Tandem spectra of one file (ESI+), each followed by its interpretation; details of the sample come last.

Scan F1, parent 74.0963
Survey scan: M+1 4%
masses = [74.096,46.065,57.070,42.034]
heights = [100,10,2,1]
annotation = ["C4H12N+ precursor","C2H8N+ (loss of C2H4)","C4H9+ (loss of NH3)",""]
ID: Composition C4H12N+; not identified further. Class: Organonitrogen compounds. Possibly formed in the source. RT = 1.0 min Collision energy 50.

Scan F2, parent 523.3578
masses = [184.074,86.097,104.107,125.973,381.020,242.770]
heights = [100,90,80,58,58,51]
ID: Composition C26H53NO7P+; not identified further. Class: Glycerophospholipids. The selected precursor is its M+1 isotope peak. RT = 1.0 min Collision energy 50.

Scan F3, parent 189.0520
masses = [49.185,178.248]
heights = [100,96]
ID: Ion formula probably C6H14KO4+. This ion alone may not settle the call. Some main peaks are unassigned, so the spectrum may be mixed. RT = 1.0 min Collision energy 50.

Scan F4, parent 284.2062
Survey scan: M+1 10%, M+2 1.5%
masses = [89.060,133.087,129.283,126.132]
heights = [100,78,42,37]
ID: Composition C12H30NO6+; not identified further. A better scan would help confirm this. RT = 1.0 min Collision energy 50.

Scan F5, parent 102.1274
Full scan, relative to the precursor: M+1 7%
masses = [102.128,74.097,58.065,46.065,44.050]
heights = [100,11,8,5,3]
annotation = ["C6H16N+ precursor","C4H12N+ (loss of C2H4)","C3H8N+ (loss of C3H8)","C2H8N+ (loss of C4H8)","C2H6N+ (loss of C4H10)"]
ID: [M+H]+ of C6H15N; a weak lead is Triethylamine, CCN(CC)CC or something close to it. Class: Organonitrogen compounds. RT = 1.0 min Collision energy 50.
Ranked candidates for C6H15N [M+H]+: Triethylamine, CCN(CC)CC (0.48); something else (0.52)

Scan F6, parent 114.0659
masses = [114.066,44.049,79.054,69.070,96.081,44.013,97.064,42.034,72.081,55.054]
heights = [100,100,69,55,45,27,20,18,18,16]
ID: C4H8N3O+; most likely C4H7N3O as [M+H]+. No structure assigned. The spectrum may be mixed. RT = 1.0 min Collision energy 50.

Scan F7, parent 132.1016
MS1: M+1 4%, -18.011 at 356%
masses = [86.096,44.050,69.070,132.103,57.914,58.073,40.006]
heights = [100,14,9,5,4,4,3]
annotation = ["C5H12N+ (loss of CH2O2)","C2H6N+ (loss of C4H8O2)","C5H9+ (loss of CH5NO2)","C6H14NO2+ precursor","","",""]
ID: Likely Leucine, CC(C)CC(N)C(=O)O or a close isomer (C6H13NO2, [M+H]+). Class: Carboxylic acids and derivatives. RT = 1.0 min Collision energy 50.
Ranked candidates for C6H13NO2 [M+H]+: Leucine, CC(C)CC(N)C(=O)O (0.81); something else (0.19)

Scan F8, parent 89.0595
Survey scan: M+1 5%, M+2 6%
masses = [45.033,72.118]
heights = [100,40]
annotation = ["C2H5O+ (loss of C2H4O)",""]
ID: Composition C4H9O2+; not identified further. A better scan would help confirm this. RT = 1.0 min Collision energy 50.

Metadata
Instrument: Thermo Orbitrap Exploris 240
Run type: pooled QC
Run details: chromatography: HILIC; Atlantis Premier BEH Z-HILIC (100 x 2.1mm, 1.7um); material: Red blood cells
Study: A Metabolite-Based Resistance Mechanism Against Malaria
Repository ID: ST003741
